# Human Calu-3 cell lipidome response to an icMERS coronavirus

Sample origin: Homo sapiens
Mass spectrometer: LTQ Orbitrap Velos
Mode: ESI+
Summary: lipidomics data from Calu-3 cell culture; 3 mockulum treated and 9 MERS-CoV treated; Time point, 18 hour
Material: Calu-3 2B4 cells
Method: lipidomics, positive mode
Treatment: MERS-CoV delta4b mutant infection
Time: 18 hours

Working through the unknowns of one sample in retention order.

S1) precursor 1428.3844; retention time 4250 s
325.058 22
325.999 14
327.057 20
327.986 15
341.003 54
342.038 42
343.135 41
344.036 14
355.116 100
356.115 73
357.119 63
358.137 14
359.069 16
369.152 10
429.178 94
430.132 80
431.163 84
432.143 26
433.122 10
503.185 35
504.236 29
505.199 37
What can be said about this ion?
Likely siloxane background ion. A better scan would help confirm this. (p = 0.93)

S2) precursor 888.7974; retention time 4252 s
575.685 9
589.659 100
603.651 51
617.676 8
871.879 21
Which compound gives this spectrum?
Composition C56H106NO6+; not identified further. A better scan would help confirm this.

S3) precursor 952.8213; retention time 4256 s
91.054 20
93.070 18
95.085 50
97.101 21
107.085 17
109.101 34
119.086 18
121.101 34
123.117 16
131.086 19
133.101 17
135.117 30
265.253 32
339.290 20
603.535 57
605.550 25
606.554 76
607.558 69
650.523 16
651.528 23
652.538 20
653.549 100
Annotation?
Low-mass fragments fit 135.117 C10H15+, 133.101 C10H13+, 131.086 C10H11+, 123.117 C9H15+, 121.101 C9H13+, 119.086 C9H11+, 109.101 C8H13+, 107.085 C8H11+, 97.101 C7H13+, 95.085 C7H11+, 93.070 C7H9+, 91.054 C7H7+.

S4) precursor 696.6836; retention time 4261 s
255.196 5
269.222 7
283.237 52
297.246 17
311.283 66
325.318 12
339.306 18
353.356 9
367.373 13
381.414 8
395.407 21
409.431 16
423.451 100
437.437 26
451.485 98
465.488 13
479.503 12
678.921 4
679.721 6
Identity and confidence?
Tentative composition C44H90NO4+.

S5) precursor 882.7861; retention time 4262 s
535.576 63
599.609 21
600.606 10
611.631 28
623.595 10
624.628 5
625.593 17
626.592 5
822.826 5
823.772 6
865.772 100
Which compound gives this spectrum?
Tentative composition C57H104NO5+. A better scan would help confirm this.

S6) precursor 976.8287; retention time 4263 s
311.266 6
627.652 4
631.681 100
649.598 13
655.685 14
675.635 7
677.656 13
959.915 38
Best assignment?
Tentative composition C63H110NO6+.

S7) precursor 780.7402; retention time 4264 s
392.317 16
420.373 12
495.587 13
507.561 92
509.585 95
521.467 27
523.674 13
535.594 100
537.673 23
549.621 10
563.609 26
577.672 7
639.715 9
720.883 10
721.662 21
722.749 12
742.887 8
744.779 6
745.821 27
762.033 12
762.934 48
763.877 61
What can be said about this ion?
Tentative composition C49H98NO5+. A better scan would help confirm this.

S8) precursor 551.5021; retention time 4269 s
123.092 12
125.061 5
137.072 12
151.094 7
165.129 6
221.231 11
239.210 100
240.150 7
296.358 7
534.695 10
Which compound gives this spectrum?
Composition C35H67O4+; not identified further. A better scan would help confirm this. Much of the strong signal is not assigned to this ion.
